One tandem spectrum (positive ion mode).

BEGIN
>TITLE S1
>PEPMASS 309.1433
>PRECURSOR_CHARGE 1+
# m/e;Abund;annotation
70.0655;34;C4H8N+
72.0811;26;C4H10N+
84.0809;47;C5H10N+
86.0967;23;C5H12N+
123.0794;16;C8H11O+
138.0551;23;C7H8NO2+
152.0706;15;C8H10NO2+
188.0712;25;C11H10NO2+ from *C(Cc1c[nH]c2ccccc12)C(=O)O
207.1127;15;C11H15N2O2+
309.1444;100;precursor
END
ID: Likely O=C(O)C(Cc1c[nH]c2ccccc12)NCC(O)C(O)CO (C15H20N2O5, [M+H]+). tR 0.7 min.
Ranked candidates for C15H20N2O5 [M+H]+: O=C(O)C(Cc1c[nH]c2ccccc12)NCC(O)C(O)CO 0.70; other 0.30

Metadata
Species: Mus musculus
MS platform: Q Exactive
Preparation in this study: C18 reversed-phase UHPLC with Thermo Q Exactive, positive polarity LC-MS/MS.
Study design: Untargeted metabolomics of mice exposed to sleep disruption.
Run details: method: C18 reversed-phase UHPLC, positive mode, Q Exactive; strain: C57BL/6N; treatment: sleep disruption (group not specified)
Title: ONR MouseStudy
